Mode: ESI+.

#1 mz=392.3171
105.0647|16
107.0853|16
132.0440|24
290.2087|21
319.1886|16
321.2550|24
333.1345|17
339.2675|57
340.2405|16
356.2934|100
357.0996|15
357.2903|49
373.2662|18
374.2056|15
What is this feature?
Best ion formula, uncertain: C24H42NO3+. RT = 14.2 min

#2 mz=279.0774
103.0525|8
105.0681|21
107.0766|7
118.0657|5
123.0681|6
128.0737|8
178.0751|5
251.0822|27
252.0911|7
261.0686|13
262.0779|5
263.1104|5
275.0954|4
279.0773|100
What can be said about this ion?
Best ion formula, uncertain: C16H11N2O3+. RT = 14.9 min

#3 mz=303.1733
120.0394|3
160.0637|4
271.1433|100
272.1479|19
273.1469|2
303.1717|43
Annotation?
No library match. Tentative formulas, best first: C17H23N2O3+ (70% of fragment height). RT = 14.7 min

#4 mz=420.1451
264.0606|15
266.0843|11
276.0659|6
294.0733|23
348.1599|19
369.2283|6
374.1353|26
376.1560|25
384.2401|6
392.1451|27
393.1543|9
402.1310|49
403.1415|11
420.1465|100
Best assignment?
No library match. Tentative formulas, best first: C16H26N3O8S+ (82% of fragment height). Losses from the precursor: H2O to 402.1310, CO2 to 376.1560, CH2O2 to 374.1353. RT = 14.0 min

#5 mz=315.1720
91.0494|4
105.0310|2
120.0441|3
146.0585|2
270.1497|10 [C17H20NO2+ (loss of CH3NO)]
271.1475|2
280.1284|3
298.1432|100 [C18H20NO3+ (loss of NH3)]
299.1477|25
300.0696|3
300.1432|2
315.1706|32 [C18H23N2O3+ precursor]
What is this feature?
C18H23N2O3+; most likely C18H22N2O3 as [M+H]+. No structure assigned. RT = 12.7 min

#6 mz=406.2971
105.0656|8
119.0823|7
143.0853|6 [C11H11+]
157.1008|6 [C12H13+]
317.2251|22 [C24H29+ (loss of H11NO4)]
335.2372|100 [C24H31O+ (loss of H9NO3)]
336.2392|24
352.2629|40 [C24H34NO+ (loss of 3 H2O)]
353.2516|47 [C24H33O2+ (loss of 2 H2O + NH3)]
354.2536|11
370.2747|53 [C24H36NO2+ (loss of 2 H2O)]
371.2683|22
388.2847|28 [C24H38NO3+ (loss of H2O)]
389.2881|6
What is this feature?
Best ion formula, uncertain: C24H40NO4+. RT = 13.0 min.
Ranked candidates for C24H39NO4 [M+H]+: CC(CCC(N)=O)C1CCC2C3C(=O)CC4CC(O)CCC4(C)C3CC(O)C12C (in silico) 0.18 | something else 0.82

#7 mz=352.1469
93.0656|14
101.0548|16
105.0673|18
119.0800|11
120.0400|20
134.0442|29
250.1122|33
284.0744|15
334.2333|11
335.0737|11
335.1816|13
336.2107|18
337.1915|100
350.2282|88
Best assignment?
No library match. No formula scored well. Small ions: 119.0800 C4H11N2O2+. RT = 14.6 min

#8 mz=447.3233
105.0661|5 [C3H9N2O2+]
107.0785|8
121.1001|3
309.2581|30 [C23H33+]
310.2633|7
337.2491|13
355.2666|33 [C24H35O2+ (loss of C2H8N2O2)]
356.2630|11 [C23H34NO2+ (loss of C3H9NO2)]
373.2719|29 [C24H37O3+ (loss of C2H6N2O)]
374.2805|8
412.2837|7 [C26H38NO3+ (loss of H2O + NH3)]
430.2983|100 [C26H40NO4+ (loss of NH3)]
431.3003|22
447.3187|39 [C26H43N2O4+ precursor]
What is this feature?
C26H43N2O4+; most likely C26H42N2O4 as [M+H]+. No structure assigned. RT = 14.8 min.
Ranked candidates for C26H42N2O4 [M+H]+: CC(CCC(=O)NCC(N)=O)C1CCC2C3CCC4CC(O)CCC4(C)C3CC(=O)C12C (in silico) 0.18 | something else 0.82

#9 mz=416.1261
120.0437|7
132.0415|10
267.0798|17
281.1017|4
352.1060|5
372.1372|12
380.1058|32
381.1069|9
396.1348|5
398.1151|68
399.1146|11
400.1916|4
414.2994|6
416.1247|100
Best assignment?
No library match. Tentative formulas, best first: C18H21F3N3O3S+ (73% of fragment height); C23H18N3O5+ (67% of fragment height). The first would be C18H20F3N3O3S as [M+H]+. Assuming C18H21F3N3O3S+: fragments: 398.1151 C18H19F3N3O2S+, 380.1058 C18H17F3N3OS+, 372.1372 C17H21F3N3OS+, 132.0415 C3H6N3O3+, 120.0437 C7H6NO+. Losses from the precursor: H2O to 398.1151, 2 H2O to 380.1058, CO2 to 372.1372. RT = 15.0 min

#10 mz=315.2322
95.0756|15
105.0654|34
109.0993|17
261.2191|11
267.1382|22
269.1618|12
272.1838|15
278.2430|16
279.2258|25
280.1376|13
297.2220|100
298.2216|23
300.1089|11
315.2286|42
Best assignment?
Best ion formula, uncertain: C21H31O2+. Much of the strong signal is not assigned to this ion. RT = 14.1 min

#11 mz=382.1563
105.0656|1 [C3H9N2O2+]
107.0338|1
109.0430|1 [C2H9N2OS+]
120.0409|1
121.0510|1
134.0444|12
135.0446|1 [C8H7O2+]
152.0562|1 [C5H6N5O+]
165.0268|1
182.0527|6
250.1112|8
251.1130|1
314.0987|1
382.1544|100 [C16H24N5O4S+ precursor]
Identity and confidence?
[M+H]+ of C16H23N5O4S, probably CSc1nc(NCC=C(C)C)c2ncn(C3OC(CO)C(O)C3O)c2n1. Class: Purine nucleosides. RT = 13.7 min.
Ranked candidates for C16H23N5O4S [M+H]+: CSc1nc(NCC=C(C)C)c2ncn(C3OC(CO)C(O)C3O)c2n1 0.72 | something else 0.28

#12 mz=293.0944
105.0594|3
115.0492|2
128.0493|5 [C9H6N+]
129.0530|6
130.0628|3
133.0509|2
146.0272|3
275.0809|100 [C17H11N2O2+ (loss of H2O)]
276.0815|18
293.0907|69 [C17H13N2O3+ precursor]
What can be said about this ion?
C17H13N2O3+; most likely C17H12N2O3 as [M+H]+. No structure assigned. RT = 14.2 min

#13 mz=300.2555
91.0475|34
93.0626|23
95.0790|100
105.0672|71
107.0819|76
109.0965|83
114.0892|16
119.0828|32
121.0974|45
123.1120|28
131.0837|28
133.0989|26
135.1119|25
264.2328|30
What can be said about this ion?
Best ion formula, uncertain: C17H34NO3+. Much of the strong signal is not assigned to this ion. RT = 13.0 min

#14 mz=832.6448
319.2430|11 [C24H31+]
337.2538|37 [C24H33O+]
338.2569|23
354.2799|81 [C24H36NO+]
355.2831|51 [C21H39O4+]
372.2900|25
373.2933|16
390.3013|10
408.3114|100
409.3150|66
410.3145|11
815.6145|40 [C48H83N2O8+ (loss of NH3)]
816.6191|78 [C47H82N3O8+ (loss of CH4)]
817.6217|31
What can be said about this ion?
Best ion formula, uncertain: C48H86N3O8+. Another ion of the same compound would help confirm this. RT = 14.4 min

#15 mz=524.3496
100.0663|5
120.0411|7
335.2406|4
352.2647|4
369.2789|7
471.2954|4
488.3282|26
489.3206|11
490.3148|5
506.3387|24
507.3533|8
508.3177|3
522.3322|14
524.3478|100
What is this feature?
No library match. No formula scored well. Losses from the precursor: H2O to 506.3387, 2 H2O to 488.3282. RT = 13.8 min

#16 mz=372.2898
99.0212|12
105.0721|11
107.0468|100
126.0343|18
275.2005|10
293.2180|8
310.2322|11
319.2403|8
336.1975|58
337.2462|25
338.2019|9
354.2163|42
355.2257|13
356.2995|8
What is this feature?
The ion is C24H38NO2+. A better scan would help confirm this. Much of the strong signal is not assigned to this ion. RT = 14.3 min

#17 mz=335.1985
120.0454|13 [C7H6NO+]
130.0668|8 [C9H8N+]
132.0469|7
272.1556|6
273.1975|6 [C17H25N2O+ (loss of CH2O3)]
281.1649|10 [C18H21N2O+ (loss of 3 H2O)]
282.1492|87 [C18H20NO2+ (loss of 2 H2O + NH3)]
283.1521|22
299.1752|100 [C18H23N2O2+ (loss of 2 H2O)]
300.1641|50
301.1709|9
317.1878|40 [C18H25N2O3+ (loss of H2O)]
318.1834|10
319.1313|8
Identity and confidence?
Best ion formula, uncertain: C18H27N2O4+. RT = 14.3 min

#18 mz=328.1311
91.0469|6
104.0442|10
105.0313|20 [C2H5N2O3+]
118.0623|34 [C3H8N3O2+]
120.0408|15
128.0452|9 [C4H6N3O2+]
146.0596|100 [C9H8NO+]
147.0658|8
163.0878|6 [C9H11N2O+]
265.0981|13 [C16H13N2O2+ (loss of CH5NO2)]
275.0835|8 [C17H11N2O2+ (loss of 2 H2O + NH3)]
283.1093|62 [C16H15N2O3+ (loss of CH3NO)]
284.1106|13
311.1036|7 [C17H15N2O4+ (loss of NH3)]
Annotation?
Best ion formula, uncertain: C17H18N3O4+. RT = 13.6 min

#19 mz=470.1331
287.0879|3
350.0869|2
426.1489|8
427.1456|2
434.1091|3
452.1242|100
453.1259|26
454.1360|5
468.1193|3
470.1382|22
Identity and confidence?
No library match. No formula scored well. Losses from the precursor: H2O to 452.1242. RT = 13.0 min

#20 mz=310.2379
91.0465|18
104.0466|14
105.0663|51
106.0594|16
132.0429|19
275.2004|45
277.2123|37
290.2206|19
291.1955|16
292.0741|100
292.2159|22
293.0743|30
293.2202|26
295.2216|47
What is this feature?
Best ion formula, uncertain: C18H32NO3+. A better scan would help confirm this. Much of the strong signal is not assigned to this ion. RT = 14.1 min

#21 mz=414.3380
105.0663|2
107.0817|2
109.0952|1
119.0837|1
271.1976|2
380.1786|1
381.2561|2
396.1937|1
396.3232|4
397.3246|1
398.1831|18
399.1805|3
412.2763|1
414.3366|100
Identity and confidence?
Best ion formula, uncertain: C27H44NO2+. RT = 13.5 min

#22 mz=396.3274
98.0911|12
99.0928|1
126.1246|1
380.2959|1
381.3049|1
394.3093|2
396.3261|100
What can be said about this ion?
The ion is C27H42NO+. RT = 13.0 min

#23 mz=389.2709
95.0794|5
105.0659|12
107.0805|8
119.0812|6
271.1733|11
311.1987|5 [C21H27O2+ (loss of C3H10O2)]
317.2262|18 [C24H29+ (loss of H8O4)]
335.2366|57 [C24H31O+ (loss of 3 H2O)]
336.2437|14
353.2481|100 [C24H33O2+ (loss of 2 H2O)]
354.2507|24
371.2570|42 [C24H35O3+ (loss of H2O)]
372.2634|11
389.2672|18 [C24H37O4+ precursor]
Best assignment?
C24H37O4+; most likely C24H36O4 as [M+H]+. No structure assigned. Class: Steroids and steroid derivatives. RT = 15.0 min

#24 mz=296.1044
104.0457|8
105.0397|4
120.0435|5 [C7H6NO+]
130.0317|3
132.0446|11 [C8H6NO+]
147.0543|6 [C8H7N2O+]
278.0929|100 [C16H12N3O2+ (loss of H2O)]
279.0937|23
280.0915|2
296.1017|10 [C16H14N3O3+ precursor]
Best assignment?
C16H14N3O3+; most likely C16H13N3O3 as [M+H]+. No structure assigned. RT = 12.8 min

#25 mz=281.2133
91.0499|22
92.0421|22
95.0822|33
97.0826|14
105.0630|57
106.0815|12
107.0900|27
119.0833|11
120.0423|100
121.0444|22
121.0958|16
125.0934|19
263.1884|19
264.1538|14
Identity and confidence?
Best ion formula, uncertain: C17H29O3+. Another ion of the same compound would help confirm this. Much of the strong signal is not assigned to this ion. RT = 14.1 min

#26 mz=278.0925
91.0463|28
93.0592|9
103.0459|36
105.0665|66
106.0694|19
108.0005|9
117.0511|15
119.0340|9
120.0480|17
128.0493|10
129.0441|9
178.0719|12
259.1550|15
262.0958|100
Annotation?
Best ion formula, uncertain: C16H12N3O2+. Another ion of the same compound would help confirm this. RT = 12.9 min

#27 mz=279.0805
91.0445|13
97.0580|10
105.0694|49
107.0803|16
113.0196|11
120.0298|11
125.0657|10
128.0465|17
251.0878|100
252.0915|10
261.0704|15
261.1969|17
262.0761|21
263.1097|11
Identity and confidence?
Best ion formula, uncertain: C16H11N2O3+. A better scan would help confirm this. RT = 14.9 min

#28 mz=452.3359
105.0626|6
132.0389|6
267.1909|8
300.0573|6
318.0531|11
319.2427|8 [C24H31+]
337.2520|21 [C24H33O+]
354.2758|5
398.3040|100 [C26H40NO2+ (loss of 3 H2O)]
399.3042|22
400.2981|7
416.3128|18 [C26H42NO3+ (loss of 2 H2O)]
417.3169|5
452.3376|5 [C26H46NO5+ precursor]
What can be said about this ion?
Best ion formula, uncertain: C26H46NO5+. A better scan would help confirm this. RT = 14.0 min

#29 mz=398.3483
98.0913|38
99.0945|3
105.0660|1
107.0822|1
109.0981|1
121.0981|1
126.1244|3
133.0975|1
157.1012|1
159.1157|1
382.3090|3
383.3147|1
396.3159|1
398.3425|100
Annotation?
The ion is C27H44NO+. RT = 13.2 min

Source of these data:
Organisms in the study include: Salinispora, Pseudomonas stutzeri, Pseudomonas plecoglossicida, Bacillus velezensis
MS platform: micrOTOF-Q II
Preparation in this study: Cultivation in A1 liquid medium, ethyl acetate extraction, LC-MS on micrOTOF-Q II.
Sample metadata: medium: A1 liquid medium; extract: ethyl acetate; material: culture extract
Study: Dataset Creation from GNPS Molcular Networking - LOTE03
